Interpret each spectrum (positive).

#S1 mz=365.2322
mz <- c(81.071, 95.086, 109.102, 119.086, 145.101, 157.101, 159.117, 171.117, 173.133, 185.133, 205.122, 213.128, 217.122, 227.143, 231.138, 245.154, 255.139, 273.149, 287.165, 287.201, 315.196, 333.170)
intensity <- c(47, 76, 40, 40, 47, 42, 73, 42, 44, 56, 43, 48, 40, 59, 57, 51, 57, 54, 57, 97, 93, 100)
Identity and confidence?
Fragment formulas: 315.196 C20H27O3+, 287.201 C19H27O2+, 159.117 C12H15+, 95.086 C7H11+. Ion C21H33O5+, likely [M+H]+ of C21H32O5; structure open. Elutes at 585 s.

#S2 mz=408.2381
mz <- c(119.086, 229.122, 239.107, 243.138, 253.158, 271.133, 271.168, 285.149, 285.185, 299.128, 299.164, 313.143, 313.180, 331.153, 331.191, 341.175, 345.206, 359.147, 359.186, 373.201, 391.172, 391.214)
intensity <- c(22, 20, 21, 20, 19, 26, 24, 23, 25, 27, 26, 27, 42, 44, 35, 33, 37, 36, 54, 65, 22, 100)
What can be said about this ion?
Losses from the precursor: NH3 to 391.214, H2O + NH3 to 373.201. Ion C22H34NO6+, likely [M+NH4]+ of C22H30O6; structure open. Elutes at 574 s.

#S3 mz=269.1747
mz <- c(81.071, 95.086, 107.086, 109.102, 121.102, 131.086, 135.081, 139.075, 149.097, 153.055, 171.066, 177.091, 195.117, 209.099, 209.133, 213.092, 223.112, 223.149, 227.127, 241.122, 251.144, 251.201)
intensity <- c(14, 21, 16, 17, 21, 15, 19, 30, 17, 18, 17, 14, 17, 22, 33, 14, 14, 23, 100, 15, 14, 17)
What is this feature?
Peaks explained: 139.075 C8H11O2+, 135.081 C9H11O+, 121.102 C9H13+, 95.086 C7H11+. Ion C15H25O4+, likely [M+H]+ of C15H24O4; structure open. Elutes at 583 s.

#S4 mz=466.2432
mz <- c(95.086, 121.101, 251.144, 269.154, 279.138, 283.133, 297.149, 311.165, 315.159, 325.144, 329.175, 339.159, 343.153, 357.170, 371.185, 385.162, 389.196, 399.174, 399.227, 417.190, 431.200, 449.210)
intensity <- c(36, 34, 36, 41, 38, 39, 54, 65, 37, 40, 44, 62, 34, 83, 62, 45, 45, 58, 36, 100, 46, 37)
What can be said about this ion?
Assigned ions: 389.196 C22H29O6+, 357.170 C21H25O5+, 329.175 C20H25O4+. Composition C24H36NO8+; not identified further. Elutes at 585 s.

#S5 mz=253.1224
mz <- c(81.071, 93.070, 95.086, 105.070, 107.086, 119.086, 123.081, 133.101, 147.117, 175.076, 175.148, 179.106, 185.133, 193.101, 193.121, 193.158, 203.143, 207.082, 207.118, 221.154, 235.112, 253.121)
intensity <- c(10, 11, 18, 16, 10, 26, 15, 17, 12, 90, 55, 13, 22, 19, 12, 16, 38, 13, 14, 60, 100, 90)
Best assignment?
Losses from the precursor: H2O to 235.112, CH2O2 to 207.118, C2H6O to 207.082, C6H6 to 175.076. Fragments with one fitting formula: 147.117 C11H15+, 133.101 C10H13+, 119.086 C9H11+, 105.070 C8H9+, 95.086 C7H11+. Elutes at 587 s.

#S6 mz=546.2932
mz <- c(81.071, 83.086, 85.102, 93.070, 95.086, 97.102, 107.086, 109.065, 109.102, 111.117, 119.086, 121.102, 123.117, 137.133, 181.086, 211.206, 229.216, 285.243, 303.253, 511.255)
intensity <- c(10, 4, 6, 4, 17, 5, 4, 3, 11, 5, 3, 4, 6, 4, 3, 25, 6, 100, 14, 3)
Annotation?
Main product ions: 285.243 C17H33O3+, 211.206 C14H27O+. A weak lead: SQMG 14:0, C23H44O11S, [M+NH4]+. Elutes at 582 s.

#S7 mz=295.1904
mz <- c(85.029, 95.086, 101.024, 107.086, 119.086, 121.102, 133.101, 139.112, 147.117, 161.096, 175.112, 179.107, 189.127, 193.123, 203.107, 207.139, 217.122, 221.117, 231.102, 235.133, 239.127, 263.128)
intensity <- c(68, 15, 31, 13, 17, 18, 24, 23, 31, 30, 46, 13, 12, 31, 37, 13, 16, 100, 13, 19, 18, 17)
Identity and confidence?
Main product ions: 193.123 C12H17O2+, 175.112 C12H15O+, 161.096 C11H13O+, 147.117 C11H15+, 101.024 C4H5O3+, 85.029 C4H5O2+. Ion C17H27O4+, likely [M+H]+ of C17H26O4; structure open. Elutes at 576 s.

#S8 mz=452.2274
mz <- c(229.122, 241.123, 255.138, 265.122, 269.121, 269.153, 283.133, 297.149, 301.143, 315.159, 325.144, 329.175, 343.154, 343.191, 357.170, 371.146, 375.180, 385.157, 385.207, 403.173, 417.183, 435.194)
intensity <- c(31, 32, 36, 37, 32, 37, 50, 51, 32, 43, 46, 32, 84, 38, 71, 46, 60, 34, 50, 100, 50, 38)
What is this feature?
Assigned ions: 375.180 C21H27O6+, 357.170 C21H25O5+, 343.154 C20H23O5+. Ion C23H34NO8+, likely [M+NH4]+ of C23H30O8; structure open. Class: Prenol lipids. Elutes at 570 s.

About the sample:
Source given for the study: environmental samples
Acquired on: Q Exactive
Preparation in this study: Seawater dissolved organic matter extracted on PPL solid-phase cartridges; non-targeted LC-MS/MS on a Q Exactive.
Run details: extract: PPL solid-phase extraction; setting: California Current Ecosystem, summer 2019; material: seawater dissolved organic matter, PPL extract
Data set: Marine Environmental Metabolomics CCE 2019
